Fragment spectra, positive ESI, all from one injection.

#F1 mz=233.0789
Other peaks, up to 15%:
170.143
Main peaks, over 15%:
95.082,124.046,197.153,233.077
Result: Ion formula probably C11H14NaO4+. A better scan would help confirm this. It comes off at 311 s.

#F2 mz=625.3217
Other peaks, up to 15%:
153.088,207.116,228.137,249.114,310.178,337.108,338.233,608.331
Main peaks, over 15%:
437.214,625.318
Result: Ion formula probably C30H50NaO12+. It comes off at 314 s.
Peak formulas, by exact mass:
- 153.088 C7H14NaO2+
- 249.114 C14H17O4+
- 625.318 C30H50NaO12+ precursor

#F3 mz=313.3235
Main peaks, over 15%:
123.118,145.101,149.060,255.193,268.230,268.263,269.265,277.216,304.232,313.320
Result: Ion formula probably C19H41N2O+. A better scan would help confirm this. Much of the strong signal is not assigned to this ion. It comes off at 316 s.

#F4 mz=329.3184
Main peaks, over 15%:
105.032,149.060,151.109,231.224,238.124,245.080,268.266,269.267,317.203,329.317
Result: Ion formula probably C19H41N2O2+. A better scan would help confirm this. Much of the strong signal is not assigned to this ion. It comes off at 316 s.

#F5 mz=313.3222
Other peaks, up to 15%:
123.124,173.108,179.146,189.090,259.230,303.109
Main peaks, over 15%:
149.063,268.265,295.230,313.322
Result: The ion is C19H41N2O+. A better scan would help confirm this. It comes off at 317 s.

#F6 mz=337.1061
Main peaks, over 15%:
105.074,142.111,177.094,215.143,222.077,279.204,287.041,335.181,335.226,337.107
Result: Ion formula probably C18H18NaO5+. This ion alone may not settle the call. It comes off at 318 s.

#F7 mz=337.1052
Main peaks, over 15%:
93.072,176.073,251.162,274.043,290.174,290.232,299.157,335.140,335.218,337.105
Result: Ion formula probably C18H18NaO5+. This ion alone may not settle the call. Much of the strong signal is not assigned to this ion. It comes off at 320 s.

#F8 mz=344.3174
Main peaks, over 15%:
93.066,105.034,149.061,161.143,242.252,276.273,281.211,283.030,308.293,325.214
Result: The ion is C20H42NO3+. A better scan would help confirm this. Much of the strong signal is not assigned to this ion. It comes off at 323 s.

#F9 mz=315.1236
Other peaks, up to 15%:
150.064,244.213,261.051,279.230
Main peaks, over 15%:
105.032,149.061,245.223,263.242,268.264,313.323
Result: Tentatively Diethylene glycol dibenzoate, O=C(OCCOCCOC(=O)c1ccccc1)c1ccccc1 or a related isomer (C18H18O5, [M+H]+). Much of the strong signal is not assigned to this ion. It comes off at 327 s.

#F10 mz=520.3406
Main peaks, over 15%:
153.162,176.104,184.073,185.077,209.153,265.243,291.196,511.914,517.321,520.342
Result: The ion is C26H51NO7P+. A better scan would help confirm this. It comes off at 336 s.

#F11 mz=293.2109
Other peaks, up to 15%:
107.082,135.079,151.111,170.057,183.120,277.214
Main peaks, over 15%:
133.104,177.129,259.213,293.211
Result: Ion formula probably C18H29O3+. It comes off at 337 s.

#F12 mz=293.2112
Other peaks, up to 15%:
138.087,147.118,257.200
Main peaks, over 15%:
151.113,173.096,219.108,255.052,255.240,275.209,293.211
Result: The ion is C18H29O3+. A better scan would help confirm this. It comes off at 339 s.

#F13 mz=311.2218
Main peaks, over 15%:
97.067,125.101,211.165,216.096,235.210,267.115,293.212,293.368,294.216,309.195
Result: Ion formula probably C18H31O4+. Much of the strong signal is not assigned to this ion. It comes off at 340 s.

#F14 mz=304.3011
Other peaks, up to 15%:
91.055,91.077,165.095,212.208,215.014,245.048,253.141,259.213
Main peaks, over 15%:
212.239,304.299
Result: The ion is C21H38N+. A better scan would help confirm this. It comes off at 341 s.

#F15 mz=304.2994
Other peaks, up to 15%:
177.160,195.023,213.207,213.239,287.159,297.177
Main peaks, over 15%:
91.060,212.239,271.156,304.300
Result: Ion formula probably C21H38N+. It comes off at 344 s.

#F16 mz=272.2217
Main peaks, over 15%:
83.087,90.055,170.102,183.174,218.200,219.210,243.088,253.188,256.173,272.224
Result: Likely formula C15H29NO3 ([M+H]+, ion C15H30NO3+). It comes off at 346 s.

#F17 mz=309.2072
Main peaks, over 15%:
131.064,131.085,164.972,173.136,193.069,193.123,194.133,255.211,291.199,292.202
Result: Ion formula probably C18H29O4+. A better scan would help confirm this. It comes off at 346 s.

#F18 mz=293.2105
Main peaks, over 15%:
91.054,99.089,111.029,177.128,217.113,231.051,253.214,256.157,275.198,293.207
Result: Neutral losses: H2O to 275.198. Formula: undetermined. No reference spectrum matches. It comes off at 347 s.

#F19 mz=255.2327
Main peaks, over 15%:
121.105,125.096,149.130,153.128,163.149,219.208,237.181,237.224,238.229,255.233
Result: Ion formula probably C16H31O2+. Much of the strong signal is not assigned to this ion. It comes off at 348 s.

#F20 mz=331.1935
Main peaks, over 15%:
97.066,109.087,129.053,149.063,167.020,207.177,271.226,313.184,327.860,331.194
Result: Ion formula probably C20H27O4+. A better scan would help confirm this. Much of the strong signal is not assigned to this ion. It comes off at 350 s.

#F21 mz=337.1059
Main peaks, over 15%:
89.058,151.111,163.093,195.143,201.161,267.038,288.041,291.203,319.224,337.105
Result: Ion formula probably C20H17O5+. May be an in-source fragment. It comes off at 351 s.

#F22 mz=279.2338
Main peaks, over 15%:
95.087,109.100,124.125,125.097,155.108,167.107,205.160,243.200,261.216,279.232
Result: The ion is C18H31O2+. A better scan would help confirm this. It comes off at 351 s.

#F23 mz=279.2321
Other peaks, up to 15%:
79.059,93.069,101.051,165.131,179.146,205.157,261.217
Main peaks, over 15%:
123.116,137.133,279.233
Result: The ion is C18H31O2+. It comes off at 353 s.

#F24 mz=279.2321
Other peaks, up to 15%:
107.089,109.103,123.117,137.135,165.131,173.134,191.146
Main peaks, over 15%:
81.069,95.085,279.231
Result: The ion is C18H31O2+. It comes off at 354 s.

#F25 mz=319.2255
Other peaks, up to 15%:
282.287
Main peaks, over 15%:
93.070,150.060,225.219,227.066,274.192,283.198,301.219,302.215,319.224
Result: Ion formula probably C20H31O3+. A better scan would help confirm this. It comes off at 354 s.

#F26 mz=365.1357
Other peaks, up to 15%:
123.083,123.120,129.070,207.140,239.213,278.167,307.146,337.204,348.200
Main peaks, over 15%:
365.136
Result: The ion is C20H22NaO5+. This ion alone may not settle the call. It comes off at 354 s.

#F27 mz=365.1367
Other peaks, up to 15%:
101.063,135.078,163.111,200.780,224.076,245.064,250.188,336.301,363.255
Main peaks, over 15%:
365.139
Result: The ion is C20H22NaO5+. This ion alone may not settle the call. It comes off at 356 s.

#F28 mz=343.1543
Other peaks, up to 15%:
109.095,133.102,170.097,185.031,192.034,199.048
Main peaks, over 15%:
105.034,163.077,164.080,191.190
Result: Likely Di(propylene glycol) dibenzoate, CC(COCC(C)OC(=O)c1ccccc1)OC(=O)c1ccccc1 or a close isomer (C20H22O5, [M+H]+). Much of the strong signal is not assigned to this ion. It comes off at 356 s.

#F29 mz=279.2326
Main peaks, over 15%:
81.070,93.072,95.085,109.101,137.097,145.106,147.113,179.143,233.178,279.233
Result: Ion formula probably C18H31O2+. It comes off at 357 s.

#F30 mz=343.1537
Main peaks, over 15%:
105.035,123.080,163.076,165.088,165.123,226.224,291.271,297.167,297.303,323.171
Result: Ion formula probably C20H23O5+. Much of the strong signal is not assigned to this ion. It comes off at 357 s.

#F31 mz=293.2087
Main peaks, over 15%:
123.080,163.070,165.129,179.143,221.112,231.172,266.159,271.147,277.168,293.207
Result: Ion formula probably C16H30NaO3+. This ion alone may not settle the call. Much of the strong signal is not assigned to this ion. It comes off at 357 s.

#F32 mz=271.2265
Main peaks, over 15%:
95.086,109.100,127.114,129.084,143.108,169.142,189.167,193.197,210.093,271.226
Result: Ion formula probably C16H31O3+. A better scan would help confirm this. Much of the strong signal is not assigned to this ion. It comes off at 357 s.

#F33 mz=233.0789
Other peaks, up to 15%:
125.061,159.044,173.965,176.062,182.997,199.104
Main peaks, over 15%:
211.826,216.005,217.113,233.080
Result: Ion formula probably C11H14NaO4+. A better scan would help confirm this. It comes off at 358 s.

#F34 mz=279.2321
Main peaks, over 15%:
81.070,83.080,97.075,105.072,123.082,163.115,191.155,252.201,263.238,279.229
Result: Ion formula probably C18H31O2+. Much of the strong signal is not assigned to this ion. It comes off at 360 s.

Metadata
Sample origin: Homo sapiens
Acquired on: maXis
Method: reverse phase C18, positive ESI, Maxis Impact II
Material: skin swab, upper back
Clinical group: healthy
Time: Week 11
Title: Lululemon clothes study
